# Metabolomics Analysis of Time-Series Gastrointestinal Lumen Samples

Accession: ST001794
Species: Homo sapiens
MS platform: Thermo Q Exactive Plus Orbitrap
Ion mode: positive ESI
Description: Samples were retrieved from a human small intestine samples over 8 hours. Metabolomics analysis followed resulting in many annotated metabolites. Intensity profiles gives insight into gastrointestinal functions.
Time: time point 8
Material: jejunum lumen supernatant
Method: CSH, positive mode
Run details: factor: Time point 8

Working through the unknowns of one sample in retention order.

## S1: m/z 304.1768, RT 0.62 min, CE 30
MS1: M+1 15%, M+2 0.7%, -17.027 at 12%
113.0601 | 100 "C6H9O2+ (loss of C8H17NO4)"
Result: Tentatively C=C(C)C(=O)OCCOCCOCCOC(=O)C(=C)C (C14H22O6, [M+NH4]+). This scan alone may not settle the call. (p = 0.60).
Possible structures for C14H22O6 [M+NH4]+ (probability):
C=C(C)C(=O)OCCOCCOCCOC(=O)C(=C)C: 60%
not listed: 40%

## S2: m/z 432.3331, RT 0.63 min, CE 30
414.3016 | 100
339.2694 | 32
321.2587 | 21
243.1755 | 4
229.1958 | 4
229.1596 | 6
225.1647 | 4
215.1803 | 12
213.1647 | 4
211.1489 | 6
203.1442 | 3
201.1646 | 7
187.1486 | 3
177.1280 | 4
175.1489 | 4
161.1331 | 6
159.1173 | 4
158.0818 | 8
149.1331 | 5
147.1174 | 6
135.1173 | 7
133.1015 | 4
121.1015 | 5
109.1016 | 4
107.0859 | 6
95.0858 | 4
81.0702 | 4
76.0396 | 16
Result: Low-mass fragments fit 161.1331 C12H17+, 158.0818 C7H12NO3+, 149.1331 C11H17+, 147.1174 C11H15+, 135.1173 C10H15+, 121.1015 C9H13+, 107.0859 C8H11+, 76.0396 C2H6NO2+. The spectrum may be mixed.

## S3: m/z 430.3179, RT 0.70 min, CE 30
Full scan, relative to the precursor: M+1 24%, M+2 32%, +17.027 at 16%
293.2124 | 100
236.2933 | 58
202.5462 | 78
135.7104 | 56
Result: Best ion formula, uncertain: C23H44NO6+. This ion alone may not settle the call. Much of the strong signal is not assigned to this ion.

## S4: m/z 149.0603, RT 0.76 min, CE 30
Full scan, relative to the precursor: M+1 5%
149.0603 | 100 "precursor"
121.9658 | 6
121.0285 | 8 "C7H5O2+ (loss of C2H4)"
107.0852 | 6
105.0340 | 87 "C7H5O+ (loss of C2H4O)"
70.0561 | 5
Result: Ion C9H9O2+, likely [M+H]+ of C9H8O2; structure open. (p = 0.77).
Possible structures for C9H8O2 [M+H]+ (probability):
Vinyl benzoate, C=COC(=O)c1ccccc1: 32%
2,3-dihydrocyclohepta[b][1,4]dioxine, C1=CC=CC2=C(C=1)OCCO2: 3%
not listed: 65%

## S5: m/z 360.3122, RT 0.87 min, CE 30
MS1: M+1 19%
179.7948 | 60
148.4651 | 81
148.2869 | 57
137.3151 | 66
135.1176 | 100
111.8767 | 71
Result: Best ion formula, uncertain: C20H42NO4+. Much of the strong signal is not assigned to this ion.

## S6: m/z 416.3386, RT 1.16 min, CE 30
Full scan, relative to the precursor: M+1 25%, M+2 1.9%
353.2698 | 100 "C21H37O4+ (loss of C2H9NO)"
279.2315 | 15
251.2374 | 10 "C17H31O+ (loss of C6H15NO4)"
183.1385 | 13 "C11H19O2+"
169.1587 | 9 "C11H21O+"
153.1282 | 5 "C10H17O+"
95.0859 | 3
Result: Ion C23H46NO5+, likely [M+NH4]+ of C23H42O5; structure open. (p = 0.73).
Possible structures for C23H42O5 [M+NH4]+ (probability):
diethyl 2,2,14,14-tetramethyl-8-oxopentadecanedioate, CCOC(=O)C(C)(C)CCCCCC(=O)CCCCCC(C)(C)C(=O)OCC: 30%
not listed: 70%

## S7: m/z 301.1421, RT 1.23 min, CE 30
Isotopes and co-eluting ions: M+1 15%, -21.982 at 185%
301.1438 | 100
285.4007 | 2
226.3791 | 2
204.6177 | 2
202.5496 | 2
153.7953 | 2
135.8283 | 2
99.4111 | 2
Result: The ion is C16H22NaO4+. This ion alone may not settle the call.

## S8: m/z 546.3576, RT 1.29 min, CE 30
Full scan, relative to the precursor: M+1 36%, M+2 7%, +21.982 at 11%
546.3575 | 4 "precursor"
184.0740 | 100 "C5H15NO4P+"
125.0002 | 4 "C2H6O4P+"
86.0967 | 10 "C5H12N+"
Result: Probably LPC 20:3, C28H52NO7P, as [M+H]+. (p = 0.71)
